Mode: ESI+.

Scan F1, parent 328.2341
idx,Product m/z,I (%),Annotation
1,89.0599,100,C4H9O2+
2,283.1759,73,C12H27O7+
3,133.0862,63,C6H13O3+
4,177.1130,18,C8H17O4+
5,103.0394,15,C4H7O3+
6,87.0442,6,C4H7O2+
7,239.1491,5,C10H23O6+
8,310.1718,4,
9,310.1331,4,
10,103.0756,3,
11,315.9571,3,
Interpretation: [M+NH4]+ of C14H30O7; best candidate, uncertain: CCOCCOCCOCCOCCOCCOCCO. Class: Organooxygen compounds. RT = 112 s.
Ranked candidates for C14H30O7 [M+NH4]+: CCOCCOCCOCCOCCOCCOCCO 0.62; none of these 0.38

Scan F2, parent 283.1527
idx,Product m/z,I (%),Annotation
1,283.1520,100,precursor
2,265.1429,19,
3,225.1103,10,C10H18NaO4+
4,99.0443,8,C5H7O2+
5,247.1334,4,
6,205.1228,3,C13H17O2+
7,123.0806,3,C8H11O+
8,95.0495,2,C6H7O+
9,189.0919,2,
10,183.1023,2,C10H15O3+
11,207.1028,2,
12,109.0650,2,C7H9O+
13,165.0910,2,C10H13O2+
14,83.0494,2,C5H7O+
15,89.0602,2,C4H9O2+
16,187.1115,2,C13H15O+
17,137.0963,2,C9H13O+
18,95.0857,1,C7H11+
19,99.0805,1,C6H11O+
20,97.0648,1,C6H9O+
21,161.0963,1,C11H13O+
22,201.1281,1,
23,107.0857,1,C8H11+
24,229.1223,1,
25,111.0806,1,C7H11O+
26,119.0858,1,C9H11+
27,101.0598,1,C5H9O2+
28,147.0803,1,C10H11O+
29,149.0964,1,C10H13O+
30,135.0805,1,C9H11O+
31,145.1012,1,C11H13+
32,163.1118,1,C11H15O+
33,125.0598,1,C7H9O2+
34,93.0701,1,C7H9+
35,105.0700,1,C8H9+
36,219.1380,1,
Interpretation: Best ion formula, uncertain: C13H24NaO5+. A better scan would help confirm this. RT = 137 s

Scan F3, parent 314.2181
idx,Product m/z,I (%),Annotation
1,103.0755,100,C5H11O2+ from *CCOCCOC
2,89.0599,75,C4H9O2+
3,133.0861,40,C6H13O3+
4,297.1913,39,C13H29O7+
5,147.1018,23,C7H15O3+ from *CCOCCOCCOC
6,177.1124,10,
7,211.0944,4,
Interpretation: Likely hexaethylene glycol monomethyl ether, COCCOCCOCCOCCOCCOCCO (C13H28O7, [M+NH4]+). RT = 146 s.
Ranked candidates for C13H28O7 [M+NH4]+: hexaethylene glycol monomethyl ether, COCCOCCOCCOCCOCCOCCO 0.80; none of these 0.20

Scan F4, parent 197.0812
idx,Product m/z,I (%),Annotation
1,151.0393,100,C8H7O3+
2,179.0706,31,C10H11O3+
3,125.0599,22,C7H9O2+
4,197.0811,12,precursor
5,151.0750,5,C9H11O2+
Interpretation: [M+H]+ of C10H12O4; best candidate, uncertain: beta-Hydroxypropiovanillone, COc1cc(C(=O)CCO)ccc1O. Class: Organooxygen compounds. RT = 122 s.
Ranked candidates for C10H12O4 [M+H]+: beta-Hydroxypropiovanillone, COc1cc(C(=O)CCO)ccc1O 0.59; 3-hydroxy-1-(3-hydroxy-4-methoxyphenyl)propan-1-one, COc1ccc(C(=O)CCO)cc1O 0.03; none of these 0.38

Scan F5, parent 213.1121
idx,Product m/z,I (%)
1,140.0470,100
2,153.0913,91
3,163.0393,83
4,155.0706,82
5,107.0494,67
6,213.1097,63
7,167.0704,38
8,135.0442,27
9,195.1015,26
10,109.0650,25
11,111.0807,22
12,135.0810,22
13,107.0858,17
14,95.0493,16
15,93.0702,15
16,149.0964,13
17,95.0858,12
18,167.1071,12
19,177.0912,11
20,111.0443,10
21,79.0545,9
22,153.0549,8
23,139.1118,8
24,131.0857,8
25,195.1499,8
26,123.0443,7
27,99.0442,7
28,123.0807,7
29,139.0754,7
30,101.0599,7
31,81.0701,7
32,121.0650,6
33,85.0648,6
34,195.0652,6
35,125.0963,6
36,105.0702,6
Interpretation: Mass differences fit H2O to 195.1015, C2H6O to 167.0704, C2H4O2 to 153.0913, CH2O2 + H2O to 149.0964. Low-mass fragments fit 155.0706 C8H11O3+, 153.0549 C8H9O3+, 149.0964 C10H13O+, 139.1118 C9H15O+, 135.0810 C9H11O+, 125.0963 C8H13O+, 123.0807 C8H11O+, 123.0443 C7H7O2+, 121.0650 C8H9O+, 111.0807 C7H11O+, 111.0443 C6H7O2+, 109.0650 C7H9O+, 107.0858 C8H11+, 107.0494 C7H7O+, 105.0702 C8H9+, 101.0599 C5H9O2+, 99.0442 C5H7O2+, 95.0858 C7H11+, 95.0493 C6H7O+, 93.0702 C7H9+, 85.0648 C5H9O+, 81.0701 C6H9+, 79.0545 C6H7+. RT = 109 s

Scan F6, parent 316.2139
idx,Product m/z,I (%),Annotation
1,102.0916,100,C5H12NO+
2,316.2127,42,precursor
3,123.1170,24,C9H15+
4,81.0701,7,C6H9+
5,87.0444,6,C4H7O2+
6,84.0812,6,C5H10N+
7,115.0393,5,C5H7O3+
8,128.1074,4,C7H14NO+
9,284.0987,4,
Interpretation: Ion C16H30NO5+, likely [M+H]+ of C16H29NO5; structure open. RT = 118 s.
Ranked candidates for C16H29NO5 [M+H]+: COC(=O)CCC(=O)OCCN1C(C)(C)CC(O)CC1(C)C 0.11; CC1(C)CC(OC(=O)CCCC(=O)O)CC(C)(C)N1CCO (in silico) 0.03; COC(=O)CCC(=O)OC1CC(C)(C)N(CCO)C(C)(C)C1 (in silico) 0.03; none of these 0.83

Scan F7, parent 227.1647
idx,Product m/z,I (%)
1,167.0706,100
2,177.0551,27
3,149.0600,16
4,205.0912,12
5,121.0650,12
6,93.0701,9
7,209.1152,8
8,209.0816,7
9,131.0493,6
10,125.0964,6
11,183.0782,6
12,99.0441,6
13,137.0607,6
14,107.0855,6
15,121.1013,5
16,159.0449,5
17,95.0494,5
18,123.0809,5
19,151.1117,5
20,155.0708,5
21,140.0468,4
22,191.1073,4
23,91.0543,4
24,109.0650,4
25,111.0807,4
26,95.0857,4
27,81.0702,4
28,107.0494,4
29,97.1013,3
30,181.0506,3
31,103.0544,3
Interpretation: Composition C13H23O3+; not identified further. A better scan would help confirm this. Much of the strong signal is not assigned to this ion. RT = 156 s

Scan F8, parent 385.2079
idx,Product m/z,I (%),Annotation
1,117.0548,100,C5H9O3+
2,83.0495,64,C5H7O+
3,99.0443,62,C5H7O2+
4,127.0756,32,C7H11O2+
5,89.0601,14,C4H9O2+
6,113.0599,8,C6H9O2+
7,87.0442,7,C4H7O2+
8,161.0811,6,C7H13O4+
9,129.0547,5,C6H9O3+
10,115.0754,5,C6H11O2+
11,349.1862,4,C16H29O8+
12,367.2096,4,
13,217.1078,4,
14,101.0598,4,
15,85.0285,3,
16,133.0859,3,
17,167.0705,3,
18,199.0974,3,
Interpretation: Best ion formula, uncertain: C16H33O10+. RT = 138 s

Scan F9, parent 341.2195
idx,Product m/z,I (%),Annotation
1,103.0756,100,C5H11O2+
2,89.0599,94,C4H9O2+
3,133.0862,35,C6H13O3+
4,147.1019,15,C7H15O3+
5,83.0494,9,C5H7O+
6,87.0440,6,C4H7O2+
7,173.0789,5,
8,123.0807,5,C8H11O+
9,127.0757,4,C7H11O2+
10,109.0649,4,
11,323.1480,4,
12,99.0442,4,
13,225.1094,4,
14,135.0804,3,
15,177.1120,3,
16,137.0600,3,
Interpretation: Best ion formula, uncertain: C15H33O8+. A better scan would help confirm this. RT = 156 s.
Ranked candidates for C15H32O8 [M+H]+: COCCOCCOCCOCCOCCOCCOCCO 0.42; none of these 0.58

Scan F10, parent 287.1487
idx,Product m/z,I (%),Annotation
1,167.0706,100,C9H11O3+
2,163.0756,50,
3,107.0493,36,C7H7O+
4,195.1019,35,C11H15O3+
5,213.1124,25,C11H17O4+
6,135.0806,15,C9H11O+
7,211.0966,5,C11H15O4+
8,193.0861,4,C11H13O3+
9,287.1460,4,precursor
Interpretation: [M+H]+ of C14H22O6; best candidate, uncertain: COc1cc(CCCO)cc(OC)c1OC(CO)CO. RT = 147 s.
Ranked candidates for C14H22O6 [M+H]+: COc1cc(CCCO)cc(OC)c1OC(CO)CO 0.68; none of these 0.32

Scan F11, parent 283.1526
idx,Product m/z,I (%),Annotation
1,283.1516,100,precursor
2,265.1416,32,C13H22NaO4+
3,89.0613,5,
4,133.0862,2,C6H13O3+
5,247.1309,2,
6,99.0456,2,
7,225.1107,2,C10H18NaO4+
8,95.0508,1,
9,205.1221,1,
10,165.0908,1,
11,109.0664,1,
Interpretation: Ion C13H24NaO5+, likely [M+Na]+ of C13H24O5; structure open. RT = 143 s

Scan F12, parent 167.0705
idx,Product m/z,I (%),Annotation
1,167.0706,100,precursor
2,109.0650,25,C7H9O+
3,107.0857,19,
4,149.0965,11,
5,139.0755,10,C8H11O2+
6,84.9599,8,
7,121.1013,8,
8,149.0602,8,C9H9O2+
9,79.0546,7,C6H7+
10,137.0599,6,C8H9O2+
11,93.0701,6,C7H9+
12,123.0443,6,C7H7O2+
13,81.0702,6,C6H9+
14,155.0705,5,
15,125.0963,5,
16,152.0470,5,C8H8O3+•
17,107.0493,5,C7H7O+
18,131.0859,4,
19,121.0650,4,C8H9O+
20,125.0601,4,C7H9O2+
21,124.0520,4,C7H8O2+•
22,91.0546,3,C7H7+
23,123.0807,3,C8H11O+
24,95.0493,3,C6H7O+
25,97.0651,3,C6H9O+
26,111.0809,2,C7H11O+
27,95.0857,2,C7H11+
28,97.1013,2,
29,105.0700,2,C8H9+
30,83.0495,1,C5H7O+
31,78.0468,1,
32,151.0392,1,C8H7O3+
33,102.9705,1,
34,139.1120,1,
35,106.0415,1,
36,111.0444,1,C6H7O2+
Interpretation: Ion C9H11O3+, likely [M+H]+ of C9H10O3; structure open. RT = 131 s

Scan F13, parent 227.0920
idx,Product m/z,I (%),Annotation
1,181.0498,100,C9H9O4+
2,155.0705,59,C8H11O3+
3,140.0470,44,C7H8O3+•
4,209.0812,24,C11H13O4+
5,227.0919,15,precursor
6,123.0442,9,C7H7O2+
7,167.1070,5,
8,209.1159,4,
9,167.0705,4,C9H11O3+
10,95.0493,4,
11,171.0654,3,
Interpretation: [M+H]+ of C11H14O5; a weak lead is COc1cc(C(=O)CCO)cc(OC)c1O or something close to it. RT = 139 s.
Ranked candidates for C11H14O5 [M+H]+: COc1cc(C(=O)CCO)cc(OC)c1O 0.40; none of these 0.60

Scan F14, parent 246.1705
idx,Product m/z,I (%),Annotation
1,246.1712,100,precursor
2,218.0808,79,
3,210.1489,73,C12H20NO2+
4,228.1600,70,C12H22NO3+
5,193.0862,57,
6,99.0444,56,C5H7O2+
7,95.0493,49,C6H7O+
8,187.1331,43,C10H19O3+
9,132.0658,39,C5H10NO3+
10,153.0914,38,C9H13O2+
11,232.2904,33,
12,160.9649,29,
13,79.0542,25,C6H7+
14,228.7468,25,
15,96.1241,24,
16,104.0707,24,C4H10NO2+
Interpretation: Best ion formula, uncertain: C12H24NO4+. RT = 122 s

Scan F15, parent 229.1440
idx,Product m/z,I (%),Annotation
1,126.0917,100,
2,99.0443,61,C5H7O2+
3,186.1240,50,
4,143.1180,48,
5,98.0967,45,
6,95.0495,43,C6H7O+
7,83.0859,38,C6H11+
8,93.0702,25,C7H9+
9,123.0810,24,C8H11O+
10,139.0756,23,C8H11O2+
11,83.0495,20,C5H7O+
12,172.0064,18,
13,109.1014,17,C8H13+
14,111.0446,17,C6H7O2+
15,81.0704,15,C6H9+
16,141.0908,15,C8H13O2+
17,101.0597,14,C5H9O2+
18,123.1168,14,C9H15+
19,165.0915,12,C10H13O2+
20,183.1164,12,
21,167.0699,12,C9H11O3+
22,187.1120,12,
23,107.0860,11,C8H11+
24,127.0394,11,C6H7O3+
25,97.0649,11,C6H9O+
26,154.0014,11,
27,205.1797,10,
28,169.0859,10,C9H13O3+
29,169.1005,9,
Interpretation: Ion C12H21O4+, likely [M+H]+ of C12H20O4; structure open. A better scan would help confirm this. RT = 124 s

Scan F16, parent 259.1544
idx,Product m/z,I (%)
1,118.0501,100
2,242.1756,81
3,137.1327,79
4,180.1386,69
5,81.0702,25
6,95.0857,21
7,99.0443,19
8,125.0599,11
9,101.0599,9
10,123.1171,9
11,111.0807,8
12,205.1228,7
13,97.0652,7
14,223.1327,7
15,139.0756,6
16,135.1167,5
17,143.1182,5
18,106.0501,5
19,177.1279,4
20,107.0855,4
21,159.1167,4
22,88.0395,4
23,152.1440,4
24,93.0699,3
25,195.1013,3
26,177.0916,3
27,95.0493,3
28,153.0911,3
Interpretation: Composition C13H23O5+; not identified further. A better scan would help confirm this. RT = 141 s

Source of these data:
Source given for the study: Homo sapiens
MS platform: Q Exactive
This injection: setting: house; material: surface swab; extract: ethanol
Data set: Homechem LCMS data
Repository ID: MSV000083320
